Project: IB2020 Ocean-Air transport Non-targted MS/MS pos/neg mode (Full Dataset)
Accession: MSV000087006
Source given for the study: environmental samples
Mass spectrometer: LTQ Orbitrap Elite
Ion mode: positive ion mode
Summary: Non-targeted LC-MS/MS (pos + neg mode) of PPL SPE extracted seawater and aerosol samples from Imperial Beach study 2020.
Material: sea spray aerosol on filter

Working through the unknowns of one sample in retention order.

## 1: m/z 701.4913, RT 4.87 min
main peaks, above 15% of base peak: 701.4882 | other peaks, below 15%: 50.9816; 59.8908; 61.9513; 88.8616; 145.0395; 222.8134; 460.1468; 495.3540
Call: Best ion formula, uncertain: C36H66N6NaO6+. Another ion of the same compound would help confirm this.

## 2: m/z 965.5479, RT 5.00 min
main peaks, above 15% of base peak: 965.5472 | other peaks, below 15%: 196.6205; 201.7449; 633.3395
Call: Composition C42H86NaO22+; not identified further. Another ion of the same compound would help confirm this.

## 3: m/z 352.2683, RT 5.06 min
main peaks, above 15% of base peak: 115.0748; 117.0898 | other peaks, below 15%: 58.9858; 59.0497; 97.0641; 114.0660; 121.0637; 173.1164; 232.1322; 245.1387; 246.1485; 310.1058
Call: C17H38NO6+; most likely C17H34O6 as [M+NH4]+. No structure assigned.
Peak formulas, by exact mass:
- 59.0497 C3H7O+
- 97.0641 C6H9O+
- 115.0748 C6H11O2+
- 117.0898 C6H13O2+
- 121.0637 C8H9O+
- 173.1164 C9H17O3+

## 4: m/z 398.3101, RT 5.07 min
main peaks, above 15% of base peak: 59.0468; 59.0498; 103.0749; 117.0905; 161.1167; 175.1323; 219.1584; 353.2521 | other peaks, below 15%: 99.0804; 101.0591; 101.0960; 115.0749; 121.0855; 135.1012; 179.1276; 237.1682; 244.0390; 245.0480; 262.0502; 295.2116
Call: C19H44NO7+; most likely C19H40O7 as [M+NH4]+. No structure assigned.
Peak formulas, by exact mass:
- 59.0498 C3H7O+
- 99.0804 C6H11O+
- 101.0591 C5H9O2+
- 101.0960 C6H13O+
- 103.0749 C5H11O2+
- 115.0749 C6H11O2+
- 117.0905 C6H13O2+
- 121.0855 C5H13O3+
- 135.1012 C6H15O3+
- 161.1167 C8H17O3+
- 175.1323 C9H19O3+
- 179.1276 C8H19O4+
- 237.1682 C11H25O5+
- 353.2521 C17H37O7+ loss of C2H7N

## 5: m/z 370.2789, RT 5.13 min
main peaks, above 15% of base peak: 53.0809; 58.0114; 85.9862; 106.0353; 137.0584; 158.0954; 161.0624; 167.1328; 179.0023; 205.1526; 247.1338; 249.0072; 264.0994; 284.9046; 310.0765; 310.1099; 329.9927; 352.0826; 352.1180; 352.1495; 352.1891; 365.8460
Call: Composition C17H40NO7+; not identified further. Another ion of the same compound would help confirm this.

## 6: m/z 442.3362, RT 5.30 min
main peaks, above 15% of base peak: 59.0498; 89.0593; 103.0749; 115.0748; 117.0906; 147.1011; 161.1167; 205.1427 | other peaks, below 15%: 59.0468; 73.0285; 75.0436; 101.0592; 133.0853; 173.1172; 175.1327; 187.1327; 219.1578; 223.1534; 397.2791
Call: Best ion formula, uncertain: C21H48NO8+.
Peak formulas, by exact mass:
- 59.0498 C3H7O+
- 73.0285 C3H5O2+
- 75.0436 C3H7O2+
- 89.0593 C4H9O2+
- 101.0592 C5H9O2+
- 103.0749 C5H11O2+
- 115.0748 C6H11O2+
- 117.0906 C6H13O2+
- 133.0853 C6H13O3+
- 147.1011 C7H15O3+
- 161.1167 C8H17O3+
- 173.1172 C9H17O3+
- 175.1327 C9H19O3+
- 187.1327 C10H19O3+
- 205.1427 C10H21O4+
- 219.1578 C11H23O4+
- 223.1534 C10H23O5+
- 397.2791 C19H41O8+ loss of C2H7N
Candidates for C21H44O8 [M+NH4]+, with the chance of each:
- CCCCCCOCCOCCOCCOCCOCCOCCOCCOC 0.08
- PPG (7), CC(O)COC(C)COC(C)COC(C)COC(C)COC(C)COC(C)CO 0.03
- none of these 0.89

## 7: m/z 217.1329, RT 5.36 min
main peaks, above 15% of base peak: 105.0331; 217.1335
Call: C13H17N2O+; most likely C13H16N2O as [M+H]+. No structure assigned.
Peak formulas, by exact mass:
- 105.0331 C7H5O+
- 217.1335 C13H17N2O+ precursor
Candidates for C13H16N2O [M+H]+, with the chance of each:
- N-(3,4,5,6-tetrahydro-2H-azepin-7-yl)benzamide, O=C(NC1=NCCCCC1)c1ccccc1 0.19
- N-(1-methylpiperidin-2-ylidene)benzamide, CN1CCCCC1=NC(=O)c1ccccc1 0.04
- none of these 0.77

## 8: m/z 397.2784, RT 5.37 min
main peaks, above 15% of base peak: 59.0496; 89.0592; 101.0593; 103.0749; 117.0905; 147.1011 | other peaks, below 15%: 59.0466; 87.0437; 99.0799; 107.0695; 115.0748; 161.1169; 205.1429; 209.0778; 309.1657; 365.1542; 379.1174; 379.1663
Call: C19H41O8+; most likely C19H40O8 as [M+H]+. No structure assigned.
Peak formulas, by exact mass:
- 59.0496 C3H7O+
- 87.0437 C4H7O2+
- 89.0592 C4H9O2+
- 99.0799 C6H11O+
- 101.0593 C5H9O2+
- 103.0749 C5H11O2+
- 107.0695 C4H11O3+
- 115.0748 C6H11O2+
- 117.0905 C6H13O2+
- 147.1011 C7H15O3+
- 161.1169 C8H17O3+
- 205.1429 C10H21O4+

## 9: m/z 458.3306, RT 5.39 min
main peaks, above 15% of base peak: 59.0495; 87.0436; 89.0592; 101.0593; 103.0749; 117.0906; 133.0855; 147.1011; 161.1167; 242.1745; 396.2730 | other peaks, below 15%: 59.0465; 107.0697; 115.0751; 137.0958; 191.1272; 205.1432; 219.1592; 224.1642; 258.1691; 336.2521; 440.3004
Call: Best ion formula, uncertain: C21H48NO9+.
Peak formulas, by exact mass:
- 59.0495 C3H7O+
- 87.0436 C4H7O2+
- 89.0592 C4H9O2+
- 101.0593 C5H9O2+
- 103.0749 C5H11O2+
- 107.0697 C4H11O3+
- 115.0751 C6H11O2+
- 117.0906 C6H13O2+
- 133.0855 C6H13O3+
- 137.0958 C9H13O+
- 147.1011 C7H15O3+
- 161.1167 C8H17O3+
- 191.1272 C9H19O4+
- 205.1432 C10H21O4+
- 219.1592 C11H23O4+
- 224.1642 C13H22NO2+
- 242.1745 C13H24NO3+

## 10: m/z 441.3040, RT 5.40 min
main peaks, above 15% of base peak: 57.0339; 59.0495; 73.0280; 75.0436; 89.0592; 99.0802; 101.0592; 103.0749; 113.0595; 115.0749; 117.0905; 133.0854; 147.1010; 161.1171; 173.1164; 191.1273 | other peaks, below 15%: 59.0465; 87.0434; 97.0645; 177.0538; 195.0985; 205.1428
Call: C21H45O9+; most likely C21H44O9 as [M+H]+. No structure assigned. Class: Organooxygen compounds.
Peak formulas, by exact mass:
- 57.0339 C3H5O+
- 59.0495 C3H7O+
- 73.0280 C3H5O2+
- 75.0436 C3H7O2+
- 87.0434 C4H7O2+
- 89.0592 C4H9O2+
- 97.0645 C6H9O+
- 99.0802 C6H11O+
- 101.0592 C5H9O2+
- 103.0749 C5H11O2+
- 113.0595 C6H9O2+
- 115.0749 C6H11O2+
- 117.0905 C6H13O2+
- 133.0854 C6H13O3+
- 147.1010 C7H15O3+
- 161.1171 C8H17O3+
- 173.1164 C9H17O3+
- 177.0538 C10H9O3+
- 191.1273 C9H19O4+
- 205.1428 C10H21O4+

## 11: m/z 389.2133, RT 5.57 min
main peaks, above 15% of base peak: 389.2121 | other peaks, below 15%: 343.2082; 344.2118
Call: Best ion formula, uncertain: C17H34NaO8+. This scan alone may not settle the call.
Peak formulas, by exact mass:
- 343.2082 C16H32NaO6+ loss of CH2O2
- 389.2121 C17H34NaO8+ precursor

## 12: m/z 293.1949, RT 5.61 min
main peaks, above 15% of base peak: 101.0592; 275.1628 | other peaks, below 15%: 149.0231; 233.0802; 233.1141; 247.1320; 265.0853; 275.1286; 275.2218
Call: Best ion formula, uncertain: C14H29O6+. This scan alone may not settle the call.
Peak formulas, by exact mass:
- 101.0592 C5H9O2+

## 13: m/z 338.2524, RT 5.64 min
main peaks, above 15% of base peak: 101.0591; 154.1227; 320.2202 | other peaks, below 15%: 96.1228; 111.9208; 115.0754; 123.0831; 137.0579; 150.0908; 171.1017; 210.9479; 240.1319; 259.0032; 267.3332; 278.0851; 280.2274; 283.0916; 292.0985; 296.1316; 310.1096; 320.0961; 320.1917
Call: Best ion formula, uncertain: C16H36NO6+. Another ion of the same compound would help confirm this.
Peak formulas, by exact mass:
- 101.0591 C5H9O2+
- 115.0754 C6H11O2+
- 150.0908 C9H12NO+
- 154.1227 C9H16NO+
- 171.1017 C9H15O3+

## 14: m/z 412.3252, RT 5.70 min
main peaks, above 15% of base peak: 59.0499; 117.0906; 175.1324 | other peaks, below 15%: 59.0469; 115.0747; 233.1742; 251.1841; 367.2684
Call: C20H46NO7+; most likely C20H42O7 as [M+NH4]+. No structure assigned.
Peak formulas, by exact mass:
- 115.0747 C6H11O2+
- 117.0906 C6H13O2+
- 175.1324 C9H19O3+
- 251.1841 C12H27O5+
- 367.2684 C18H39O7+ loss of C2H7N
Candidates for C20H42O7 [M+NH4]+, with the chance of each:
- CCOC(C)COC(C)COC(C)COC(C)COC(C)COC(C)CO 0.34
- CCOCC(C)OCC(C)OCC(C)OCC(C)OCC(C)OCC(C)O 0.25
- none of these 0.41

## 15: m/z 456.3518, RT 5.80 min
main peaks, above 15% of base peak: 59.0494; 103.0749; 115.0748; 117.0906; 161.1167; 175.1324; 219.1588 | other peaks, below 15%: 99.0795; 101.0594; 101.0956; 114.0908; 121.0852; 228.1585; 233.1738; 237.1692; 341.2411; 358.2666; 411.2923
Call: Low-mass fragments fit 161.1167 C8H17O3+, 117.0906 C6H13O2+, 115.0748 C6H11O2+, 114.0908 C6H12NO+, 103.0749 C5H11O2+, 101.0594 C5H9O2+, 59.0494 C3H7O+.

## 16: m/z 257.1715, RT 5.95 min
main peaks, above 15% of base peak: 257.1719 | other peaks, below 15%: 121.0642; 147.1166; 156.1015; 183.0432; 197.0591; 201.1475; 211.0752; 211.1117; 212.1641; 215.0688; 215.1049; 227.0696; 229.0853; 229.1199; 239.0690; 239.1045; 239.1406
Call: No confident match or formula.

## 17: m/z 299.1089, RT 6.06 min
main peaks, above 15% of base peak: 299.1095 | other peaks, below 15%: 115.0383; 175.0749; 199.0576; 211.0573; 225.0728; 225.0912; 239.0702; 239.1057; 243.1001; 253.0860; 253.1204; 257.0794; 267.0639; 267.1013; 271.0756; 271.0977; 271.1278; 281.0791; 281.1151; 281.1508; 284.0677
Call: [M+Na]+ of C12H20O7; best candidate, uncertain: Triethyl citrate, CCOC(=O)CC(O)(CC(=O)OCC)C(=O)OCC.

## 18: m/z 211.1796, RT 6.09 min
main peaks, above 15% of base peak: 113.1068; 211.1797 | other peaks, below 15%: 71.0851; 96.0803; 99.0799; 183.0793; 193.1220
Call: C12H23N2O+; most likely C12H22N2O as [M+H]+. No structure assigned.
Peak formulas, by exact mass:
- 71.0851 C5H11+
- 96.0803 C6H10N+
- 99.0799 C6H11O+
- 113.1068 C6H13N2+ loss of C6H10O
- 211.1797 C12H23N2O+ precursor
Candidates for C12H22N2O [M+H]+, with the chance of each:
- N-(5-cyanopentyl)hexanamide, CCCCCC(=O)NCCCCCC#N 0.28
- CC(C)(C)CC(=O)N1CCC2CNCC21 0.05
- none of these 0.67

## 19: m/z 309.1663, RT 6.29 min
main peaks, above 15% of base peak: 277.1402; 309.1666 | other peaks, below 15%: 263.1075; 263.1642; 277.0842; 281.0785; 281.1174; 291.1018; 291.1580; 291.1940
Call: Best ion formula, uncertain: C15H26NaO5+. This scan alone may not settle the call.
Peak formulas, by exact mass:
- 277.1402 C14H22NaO4+ loss of CH4O
- 309.1666 C15H26NaO5+ precursor

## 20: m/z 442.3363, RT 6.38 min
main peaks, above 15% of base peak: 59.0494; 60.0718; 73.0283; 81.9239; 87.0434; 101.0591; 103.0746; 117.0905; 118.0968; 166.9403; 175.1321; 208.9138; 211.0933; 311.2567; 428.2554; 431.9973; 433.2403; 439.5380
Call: [M+NH4]+ of C21H44O8; best candidate, uncertain: PPG (7), CC(O)COC(C)COC(C)COC(C)COC(C)COC(C)COC(C)CO.
Peak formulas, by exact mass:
- 59.0494 C3H7O+
- 73.0283 C3H5O2+
- 87.0434 C4H7O2+
- 101.0591 C5H9O2+
- 103.0746 C5H11O2+
- 117.0905 C6H13O2+
- 175.1321 C9H19O3+
- 311.2567 C19H35O3+
Candidates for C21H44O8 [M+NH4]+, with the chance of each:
- PPG (7), CC(O)COC(C)COC(C)COC(C)COC(C)COC(C)COC(C)CO 0.52
- OCCCOCCCOCCCOCCCOCCCOCCCOCCCO 0.08
- none of these 0.40

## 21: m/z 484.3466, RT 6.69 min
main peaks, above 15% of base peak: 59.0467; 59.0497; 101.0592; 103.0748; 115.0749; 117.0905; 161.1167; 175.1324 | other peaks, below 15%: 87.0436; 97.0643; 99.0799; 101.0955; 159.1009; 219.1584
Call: C23H50NO9+; most likely C23H46O9 as [M+NH4]+. No structure assigned.
Peak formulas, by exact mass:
- 59.0497 C3H7O+
- 87.0436 C4H7O2+
- 97.0643 C6H9O+
- 99.0799 C6H11O+
- 101.0592 C5H9O2+
- 101.0955 C6H13O+
- 103.0748 C5H11O2+
- 115.0749 C6H11O2+
- 117.0905 C6H13O2+
- 159.1009 C8H15O3+
- 161.1167 C8H17O3+
- 175.1324 C9H19O3+
- 219.1584 C11H23O4+

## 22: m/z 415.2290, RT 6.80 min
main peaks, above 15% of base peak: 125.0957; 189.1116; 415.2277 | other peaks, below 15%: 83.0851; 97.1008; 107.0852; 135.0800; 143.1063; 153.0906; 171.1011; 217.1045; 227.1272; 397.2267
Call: Tentative formulas, best first: C19H36NaO8+ 0.52. If right, neutral C19H36O8, [M+Na]+. If C19H36NaO8+: main product ions: 227.1272 C12H19O4+, 217.1045 C8H18NaO5+, 189.1116 C9H17O4+, 171.1011 C9H15O3+, 153.0906 C9H13O2+, 143.1063 C8H15O2+, 135.0800 C9H11O+, 125.0957 C8H13O+, 107.0852 C8H11+, 97.1008 C7H13+, 83.0851 C6H11+.
